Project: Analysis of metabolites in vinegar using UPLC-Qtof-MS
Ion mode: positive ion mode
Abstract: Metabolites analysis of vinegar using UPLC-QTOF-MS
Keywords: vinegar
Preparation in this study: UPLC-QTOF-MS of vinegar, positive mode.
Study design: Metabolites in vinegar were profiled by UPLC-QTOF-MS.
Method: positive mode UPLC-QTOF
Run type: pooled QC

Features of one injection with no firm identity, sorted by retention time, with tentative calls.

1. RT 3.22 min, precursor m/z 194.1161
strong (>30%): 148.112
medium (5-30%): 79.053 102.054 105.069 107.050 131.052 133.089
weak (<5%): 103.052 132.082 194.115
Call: C11H16NO2+; most likely C11H15NO2 as [M+H]+. No structure assigned. A better scan would help confirm this.
Fragment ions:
194.115 = C11H16NO2+ precursor
148.112 = C10H14N+ (loss of CH2O2)
132.082 = C9H10N+ (loss of C2H6O2)
107.050 = C7H7O+ (loss of C4H9NO)
105.069 = C8H9+ (loss of C3H7NO2)
102.054 = C4H8NO2+ (loss of C7H8)
79.053 = C6H7+ (loss of C5H9NO2)
Candidates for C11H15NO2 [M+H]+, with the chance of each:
N,N-Dimethyl-phenylalanine, CN(C)C(Cc1ccccc1)C(=O)O 28%
not listed 72%

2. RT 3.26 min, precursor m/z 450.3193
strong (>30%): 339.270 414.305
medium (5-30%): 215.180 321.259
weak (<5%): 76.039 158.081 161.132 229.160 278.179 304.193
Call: Composition C26H44NO5+; not identified further.

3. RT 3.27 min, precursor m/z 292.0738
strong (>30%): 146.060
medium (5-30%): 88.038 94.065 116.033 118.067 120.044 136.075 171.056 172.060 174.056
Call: Ranked ion formulas (unconfirmed): C13H14N3O3S+ (score 0.84, explains 96%). Top candidate: [M+H]+ of C13H13N3O3S. Assuming C13H14N3O3S+: fragment formulas: 146.060 C9H8NO+, 136.075 C8H10NO+, 120.044 C7H6NO+, 116.033 C4H6NO3+, 94.065 C6H8N+, 88.038 C3H6NO2+.

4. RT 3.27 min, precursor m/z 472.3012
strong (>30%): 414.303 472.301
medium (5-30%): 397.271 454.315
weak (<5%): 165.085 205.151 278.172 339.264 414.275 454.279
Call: Tentatively Glycoursodeoxycholic acid, CC(CCC(=O)NCC(=O)O)C1CCC2C3C(O)CC4CC(O)CCC4(C)C3CCC12C or a related isomer (C26H43NO5, [M+Na]+).
Fragment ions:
472.301 = C26H43NNaO5+ precursor
414.303 = C26H40NO3+ (loss of H3NaO2)
Candidates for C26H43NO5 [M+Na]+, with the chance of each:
Glycoursodeoxycholic acid, CC(CCC(=O)NCC(=O)O)C1CCC2C3C(O)CC4CC(O)CCC4(C)C3CCC12C 49%
glycodeoxycholic acid, CC(CCC(=O)NCC(=O)O)C1CCC2C3CCC4CC(O)CCC4(C)C3CC(O)C12C 10%
not listed 41%

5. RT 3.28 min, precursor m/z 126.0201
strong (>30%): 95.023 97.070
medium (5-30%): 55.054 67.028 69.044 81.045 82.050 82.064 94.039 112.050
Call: No annotation.

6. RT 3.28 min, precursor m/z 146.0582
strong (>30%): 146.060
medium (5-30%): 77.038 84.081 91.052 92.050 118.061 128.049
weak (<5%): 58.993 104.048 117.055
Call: Ion formula probably C9H8NO+. May be an in-source fragment.
Fragment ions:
146.060 = C9H8NO+ precursor
128.049 = C9H6N+ (loss of H2O)
104.048 = C7H6N+ (loss of C2H2O)
92.050 = C6H6N+ (loss of C3H2O)
77.038 = C6H5+ (loss of C3H3NO)

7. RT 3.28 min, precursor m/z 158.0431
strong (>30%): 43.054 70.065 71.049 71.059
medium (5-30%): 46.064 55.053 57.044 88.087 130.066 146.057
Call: Low-mass fragments fit 70.065 C4H8N+, 55.053 C4H7+, 43.054 C3H7+.

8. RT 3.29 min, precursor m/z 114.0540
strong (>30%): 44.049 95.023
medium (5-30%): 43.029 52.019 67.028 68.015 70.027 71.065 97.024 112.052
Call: Ion formula probably C5H8NO2+. Much of the strong signal is not assigned to this ion.

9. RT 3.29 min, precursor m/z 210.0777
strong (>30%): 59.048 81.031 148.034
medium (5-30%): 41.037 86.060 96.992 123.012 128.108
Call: Low-mass fragments fit 86.060 C4H8NO+, 59.048 C3H7O+, 41.037 C3H5+.

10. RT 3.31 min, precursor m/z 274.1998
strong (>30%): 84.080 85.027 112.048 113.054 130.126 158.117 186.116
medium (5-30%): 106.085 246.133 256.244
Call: Low-mass fragments fit 106.085 C4H12NO2+, 84.080 C5H10N+.

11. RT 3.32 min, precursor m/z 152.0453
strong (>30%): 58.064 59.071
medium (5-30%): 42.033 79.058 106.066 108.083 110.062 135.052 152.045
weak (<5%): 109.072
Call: Low-mass fragments fit 58.064 C3H8N+, 42.033 C2H4N+. Ranked ion formulas (unconfirmed): C4H11NO3P+ (score 0.22, explains 50%).

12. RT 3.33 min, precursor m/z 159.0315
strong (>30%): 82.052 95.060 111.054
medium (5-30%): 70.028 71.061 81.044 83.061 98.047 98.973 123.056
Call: Ion formula probably C6H8ClN2O+.
Fragment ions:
123.056 = C6H7N2O+ (loss of HCl)
111.054 = C5H7N2O+ (loss of CHCl)
98.973 = C3ClN2+ (loss of C3H8O)
95.060 = C5H7N2+ (loss of CHClO)
83.061 = C4H7N2+ (loss of C2HClO)
81.044 = C4H5N2+ (loss of C2H3ClO)
71.061 = C3H7N2+ (loss of C3HClO)
70.028 = C3H4NO+ (loss of C3H4ClN)

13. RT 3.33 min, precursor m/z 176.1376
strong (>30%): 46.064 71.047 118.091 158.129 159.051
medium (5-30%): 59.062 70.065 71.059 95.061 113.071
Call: Ion formula probably C7H18N3O2+. Another ion of the same compound would help confirm this.
Fragment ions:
158.129 = C7H16N3O+ (loss of H2O)
113.071 = C5H9N2O+ (loss of C2H9NO)
95.061 = C5H7N2+ (loss of C2H11NO2)
71.059 = C3H7N2+ (loss of C4H11NO2)
70.065 = C4H8N+ (loss of C3H10N2O2)
59.062 = C2H7N2+ (loss of C5H11NO2)
46.064 = C2H8N+ (loss of C5H10N2O2)

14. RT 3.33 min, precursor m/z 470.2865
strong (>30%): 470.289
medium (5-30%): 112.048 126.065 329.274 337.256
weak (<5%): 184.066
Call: Ion formula probably C26H41NNaO5+. Another ion of the same compound would help confirm this.

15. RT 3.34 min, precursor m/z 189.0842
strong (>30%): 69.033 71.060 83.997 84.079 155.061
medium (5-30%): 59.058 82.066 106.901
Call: Low-mass fragments fit 84.079 C5H10N+.

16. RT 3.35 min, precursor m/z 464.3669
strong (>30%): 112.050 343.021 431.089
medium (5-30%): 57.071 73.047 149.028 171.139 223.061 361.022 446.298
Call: Low-mass fragments fit 171.139 C10H19O2+, 57.071 C4H9+.

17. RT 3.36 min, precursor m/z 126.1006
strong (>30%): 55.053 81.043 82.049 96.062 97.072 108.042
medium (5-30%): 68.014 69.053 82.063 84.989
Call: Mass differences fit C2H7N to 81.043. Low-mass fragments fit 55.053 C4H7+.

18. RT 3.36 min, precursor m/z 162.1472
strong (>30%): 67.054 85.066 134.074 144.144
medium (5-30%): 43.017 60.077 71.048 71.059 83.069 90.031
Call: Ion formula probably C8H20NO2+. Another ion of the same compound would help confirm this.

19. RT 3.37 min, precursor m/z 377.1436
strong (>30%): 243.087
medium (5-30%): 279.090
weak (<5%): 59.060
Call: [M+H]+ of C17H20N4O6, probably Riboflavin, Cc1cc2nc3c(=O)[nH]c(=O)nc-3n(CC(O)C(O)C(O)CO)c2cc1C. Likely class: Pteridines and derivatives.
Candidates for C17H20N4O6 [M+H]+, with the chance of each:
Riboflavin, Cc1cc2nc3c(=O)[nH]c(=O)nc-3n(CC(O)C(O)C(O)CO)c2cc1C 71%
Cc1ccc2c(nc3c(=O)[nH]c(=O)nc-3n2CC(O)C(O)C(O)CO)c1C 11%
not listed 18%

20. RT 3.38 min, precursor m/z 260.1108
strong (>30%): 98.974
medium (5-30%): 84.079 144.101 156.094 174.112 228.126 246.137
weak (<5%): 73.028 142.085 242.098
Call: Mass differences fit C3H2O3 to 174.112, C6H8O6 to 84.079. Low-mass fragments fit 84.079 C5H10N+.

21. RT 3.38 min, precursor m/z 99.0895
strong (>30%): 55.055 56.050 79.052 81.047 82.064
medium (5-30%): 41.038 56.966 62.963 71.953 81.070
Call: Mass differences fit NH3 to 82.064.

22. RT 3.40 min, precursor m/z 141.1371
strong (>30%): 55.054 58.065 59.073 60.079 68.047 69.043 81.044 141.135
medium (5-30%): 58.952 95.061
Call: Low-mass fragments fit 69.043 C3H5N2+, 60.079 C3H10N+, 58.065 C3H8N+, 55.054 C4H7+.

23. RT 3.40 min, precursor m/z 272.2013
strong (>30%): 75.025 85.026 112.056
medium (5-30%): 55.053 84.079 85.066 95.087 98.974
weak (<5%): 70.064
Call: Low-mass fragments fit 85.066 C5H9O+, 84.079 C5H10N+, 55.053 C4H7+.

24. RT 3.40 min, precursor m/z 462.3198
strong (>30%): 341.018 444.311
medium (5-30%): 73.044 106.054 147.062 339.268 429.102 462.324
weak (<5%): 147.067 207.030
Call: Ion formula probably C27H44NO5+. Much of the strong signal is not assigned to this ion.

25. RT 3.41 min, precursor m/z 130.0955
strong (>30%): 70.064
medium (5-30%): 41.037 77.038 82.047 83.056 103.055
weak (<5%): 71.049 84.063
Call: Ion formula probably C5H12N3O+.
Fragment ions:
71.049 = C4H7O+ (loss of CH5N3)
70.064 = C4H8N+ (loss of CH4N2O)
41.037 = C3H5+ (loss of C2H7N3O)

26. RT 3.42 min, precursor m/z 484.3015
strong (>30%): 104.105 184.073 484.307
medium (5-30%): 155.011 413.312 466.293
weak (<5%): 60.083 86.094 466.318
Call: Tentatively the lipid LPC 14:0;O (C22H46NO8P, [M+H]+).
Fragment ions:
466.293 = C22H45NO7P+ (loss of H2O)
104.105 = C5H14NO+
86.094 = C5H12N+

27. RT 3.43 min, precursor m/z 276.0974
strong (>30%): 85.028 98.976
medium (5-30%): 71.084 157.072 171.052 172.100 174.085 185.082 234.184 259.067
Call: Low-mass fragments fit 174.085 C6H12N3O3+, 71.084 C5H11+.

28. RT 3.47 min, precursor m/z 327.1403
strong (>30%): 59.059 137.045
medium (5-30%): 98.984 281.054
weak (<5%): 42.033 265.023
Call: Low-mass fragments fit 59.059 C2H7N2+. Ranked ion formulas (unconfirmed): C10H24N4O6P+ (score 0.09, explains 75%).

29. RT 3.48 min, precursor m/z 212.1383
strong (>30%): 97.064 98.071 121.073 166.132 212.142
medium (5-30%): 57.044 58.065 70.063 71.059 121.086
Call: C10H18N3O2+; most likely C10H17N3O2 as [M+H]+. No structure assigned.
Fragment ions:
166.132 = C9H16N3+ (loss of CH2O2)
98.071 = C4H8N3+ (loss of C6H10O2)
97.064 = C6H9O+ (loss of C4H9N3O)
71.059 = C3H7N2+ (loss of C7H11NO2)
70.063 = C4H8N+ (loss of C6H10N2O2)
58.065 = C3H8N+ (loss of C7H10N2O2)
57.044 = C2H5N2+ (loss of C8H13NO2)

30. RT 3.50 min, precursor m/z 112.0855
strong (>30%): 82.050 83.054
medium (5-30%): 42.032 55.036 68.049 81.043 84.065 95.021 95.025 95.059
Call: Composition C5H10N3+; not identified further. Much of the strong signal is not assigned to this ion.

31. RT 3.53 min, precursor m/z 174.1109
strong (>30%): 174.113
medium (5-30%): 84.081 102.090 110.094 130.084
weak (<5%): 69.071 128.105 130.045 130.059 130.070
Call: C8H16NO3+; most likely C8H15NO3 as [M+H]+. No structure assigned.
Fragment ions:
174.113 = C8H16NO3+ precursor
128.105 = C7H14NO+ (loss of CH2O2)
110.094 = C7H12N+ (loss of CH2O2 + H2O)
102.090 = C5H12NO+ (loss of C3H4O2)
84.081 = C5H10N+ (loss of C3H6O3)
69.071 = C5H9+ (loss of C3H7NO3)

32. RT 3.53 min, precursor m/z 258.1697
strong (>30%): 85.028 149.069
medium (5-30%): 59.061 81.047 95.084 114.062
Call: Low-mass fragments fit 59.061 C2H7N2+. Ranked ion formulas (unconfirmed): C13H24NO4+ (score 0.31, explains 63%).

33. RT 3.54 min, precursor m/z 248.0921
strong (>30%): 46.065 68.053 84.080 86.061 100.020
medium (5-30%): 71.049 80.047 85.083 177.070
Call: Ion formula probably C13H14NO4+. Another ion of the same compound would help confirm this.
Fragment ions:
86.061 = C4H8NO+ (loss of C9H6O3)
84.080 = C5H10N+ (loss of C8H4O4)
80.047 = C5H6N+ (loss of C8H8O4)
71.049 = C4H7O+ (loss of C9H7NO3)
46.065 = C2H8N+

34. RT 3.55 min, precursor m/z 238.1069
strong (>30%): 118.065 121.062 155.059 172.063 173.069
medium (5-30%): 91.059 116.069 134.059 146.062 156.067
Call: Low-mass fragments fit 116.069 C5H10NO2+.
